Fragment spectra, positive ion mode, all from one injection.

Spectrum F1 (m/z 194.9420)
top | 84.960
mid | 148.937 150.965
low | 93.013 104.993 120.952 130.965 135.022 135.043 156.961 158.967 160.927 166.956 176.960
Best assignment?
Likely inorganic or metal-containing ion. It comes off at 1264 s.

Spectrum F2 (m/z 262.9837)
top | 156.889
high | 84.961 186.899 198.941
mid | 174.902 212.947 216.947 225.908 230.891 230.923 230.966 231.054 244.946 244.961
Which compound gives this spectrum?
Likely inorganic or metal-containing ion. It comes off at 1114 s.

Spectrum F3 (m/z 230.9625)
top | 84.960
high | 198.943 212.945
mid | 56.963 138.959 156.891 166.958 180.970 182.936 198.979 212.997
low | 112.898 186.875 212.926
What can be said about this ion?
Likely inorganic or metal-containing ion. It comes off at 1121 s.

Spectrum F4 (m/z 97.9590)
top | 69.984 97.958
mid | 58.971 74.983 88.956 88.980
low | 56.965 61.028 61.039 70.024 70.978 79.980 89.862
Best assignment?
Likely inorganic or metal-containing ion. It comes off at 1252 s.

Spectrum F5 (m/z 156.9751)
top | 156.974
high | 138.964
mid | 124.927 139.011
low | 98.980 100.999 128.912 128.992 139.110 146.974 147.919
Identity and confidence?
Likely inorganic or metal-containing ion. It comes off at 1180 s.

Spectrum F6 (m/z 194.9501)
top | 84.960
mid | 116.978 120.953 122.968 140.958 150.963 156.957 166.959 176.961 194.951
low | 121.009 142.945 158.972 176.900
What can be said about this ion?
Likely inorganic or metal-containing ion. It comes off at 1226 s.

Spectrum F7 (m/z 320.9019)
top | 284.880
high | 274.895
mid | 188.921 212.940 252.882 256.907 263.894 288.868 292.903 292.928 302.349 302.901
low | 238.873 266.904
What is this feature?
Likely inorganic or metal-containing ion. It comes off at 1228 s.

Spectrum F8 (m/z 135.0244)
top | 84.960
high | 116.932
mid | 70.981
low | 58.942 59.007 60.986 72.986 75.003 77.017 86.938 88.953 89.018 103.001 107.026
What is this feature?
Likely inorganic or metal-containing ion. It comes off at 1152 s.

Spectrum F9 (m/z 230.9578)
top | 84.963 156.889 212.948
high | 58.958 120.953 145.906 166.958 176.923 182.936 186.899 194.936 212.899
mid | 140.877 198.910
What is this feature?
Likely inorganic or metal-containing ion. It comes off at 1187 s.

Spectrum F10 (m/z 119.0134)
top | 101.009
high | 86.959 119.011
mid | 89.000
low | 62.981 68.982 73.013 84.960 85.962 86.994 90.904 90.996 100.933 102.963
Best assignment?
Likely inorganic or metal-containing ion. A better scan would help confirm this. It comes off at 1134 s.

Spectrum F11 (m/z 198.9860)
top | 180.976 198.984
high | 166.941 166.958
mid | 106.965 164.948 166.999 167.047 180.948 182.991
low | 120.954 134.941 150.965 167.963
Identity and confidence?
Neutral losses: H2O to 180.976, CH4O to 166.958. It comes off at 1115 s.

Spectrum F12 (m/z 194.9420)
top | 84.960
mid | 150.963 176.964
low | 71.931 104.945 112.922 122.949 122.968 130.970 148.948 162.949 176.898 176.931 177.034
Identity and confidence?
Likely inorganic or metal-containing ion. It comes off at 1180 s.

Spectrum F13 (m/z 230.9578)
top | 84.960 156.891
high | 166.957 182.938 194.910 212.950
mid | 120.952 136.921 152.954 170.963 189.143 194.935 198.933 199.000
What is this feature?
Likely inorganic or metal-containing ion. It comes off at 1221 s.

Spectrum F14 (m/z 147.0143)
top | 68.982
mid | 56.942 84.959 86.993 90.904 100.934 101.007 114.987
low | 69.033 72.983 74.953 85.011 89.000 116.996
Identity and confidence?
Likely inorganic or metal-containing ion. It comes off at 1241 s.

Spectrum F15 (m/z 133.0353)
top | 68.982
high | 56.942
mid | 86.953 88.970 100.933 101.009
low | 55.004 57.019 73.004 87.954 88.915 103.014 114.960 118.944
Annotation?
Likely magnesium adduct ion: MgC3H9O4+. It comes off at 1125 s.

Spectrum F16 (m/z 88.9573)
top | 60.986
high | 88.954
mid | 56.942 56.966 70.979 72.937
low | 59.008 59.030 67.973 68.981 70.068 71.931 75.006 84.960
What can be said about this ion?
Likely inorganic or metal-containing ion. It comes off at 1176 s.

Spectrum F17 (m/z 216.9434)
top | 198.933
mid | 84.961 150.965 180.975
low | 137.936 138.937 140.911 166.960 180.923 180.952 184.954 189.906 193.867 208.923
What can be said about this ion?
Likely inorganic or metal-containing ion. It comes off at 1353 s.

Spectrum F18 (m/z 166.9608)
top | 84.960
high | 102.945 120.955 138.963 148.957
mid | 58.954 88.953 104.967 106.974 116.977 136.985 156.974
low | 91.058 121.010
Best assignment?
Likely inorganic or metal-containing ion. It comes off at 1341 s.

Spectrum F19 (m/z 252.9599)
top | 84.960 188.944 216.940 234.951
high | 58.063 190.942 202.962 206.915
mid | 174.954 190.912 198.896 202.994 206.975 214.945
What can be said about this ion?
Likely inorganic or metal-containing ion. It comes off at 1101 s.

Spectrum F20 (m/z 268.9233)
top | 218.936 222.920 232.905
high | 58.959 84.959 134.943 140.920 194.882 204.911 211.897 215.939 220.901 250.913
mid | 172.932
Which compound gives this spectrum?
Likely inorganic or metal-containing ion. It comes off at 1150 s.

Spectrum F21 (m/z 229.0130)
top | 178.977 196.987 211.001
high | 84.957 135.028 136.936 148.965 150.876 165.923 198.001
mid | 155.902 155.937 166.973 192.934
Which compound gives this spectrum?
Likely inorganic or metal-containing ion. It comes off at 1113 s.

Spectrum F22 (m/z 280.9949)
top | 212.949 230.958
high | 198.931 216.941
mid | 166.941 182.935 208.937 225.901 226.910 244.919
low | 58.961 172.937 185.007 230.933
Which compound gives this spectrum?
Likely inorganic or metal-containing ion. It comes off at 1292 s.

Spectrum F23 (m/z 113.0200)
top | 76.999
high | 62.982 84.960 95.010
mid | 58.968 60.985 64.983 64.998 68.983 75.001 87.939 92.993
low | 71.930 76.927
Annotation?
Neutral losses: H2O to 95.010, 2 H2O to 76.999. It comes off at 1290 s.

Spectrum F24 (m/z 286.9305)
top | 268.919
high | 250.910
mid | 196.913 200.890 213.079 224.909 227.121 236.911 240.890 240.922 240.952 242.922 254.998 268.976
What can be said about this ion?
Likely inorganic or metal-containing ion. It comes off at 1103 s.

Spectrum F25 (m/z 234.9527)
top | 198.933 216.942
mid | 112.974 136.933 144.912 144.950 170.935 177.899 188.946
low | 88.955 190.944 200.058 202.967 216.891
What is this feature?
Likely inorganic or metal-containing ion. It comes off at 1169 s.

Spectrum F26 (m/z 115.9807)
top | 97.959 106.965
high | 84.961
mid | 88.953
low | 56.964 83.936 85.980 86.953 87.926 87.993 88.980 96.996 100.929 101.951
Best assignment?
Likely inorganic or metal-containing ion. It comes off at 1277 s.

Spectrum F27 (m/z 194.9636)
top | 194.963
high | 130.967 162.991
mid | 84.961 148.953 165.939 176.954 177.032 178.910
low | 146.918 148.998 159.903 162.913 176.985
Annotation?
Likely inorganic or metal-containing ion. It comes off at 1122 s.

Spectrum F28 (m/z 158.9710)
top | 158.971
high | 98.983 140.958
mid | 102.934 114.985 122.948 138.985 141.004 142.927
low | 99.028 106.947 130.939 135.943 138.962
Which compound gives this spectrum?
Likely inorganic or metal-containing ion. It comes off at 1279 s.

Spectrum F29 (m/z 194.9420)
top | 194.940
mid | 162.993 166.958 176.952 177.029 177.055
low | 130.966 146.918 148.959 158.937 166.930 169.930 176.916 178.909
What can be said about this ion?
Likely inorganic or metal-containing ion. It comes off at 1138 s.

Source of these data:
Organism or sample type: Mus musculus
Instrument: 6545 Q-TOF LC/MS
Material: bronchoalveolar lavage fluid
Extract: chloroform-methanol-water (1:3:1)
Latitude and longitude as deposited: 40.00 N, 83.02 W
Treatment: IL-10 engineered extracellular vesicles
Health: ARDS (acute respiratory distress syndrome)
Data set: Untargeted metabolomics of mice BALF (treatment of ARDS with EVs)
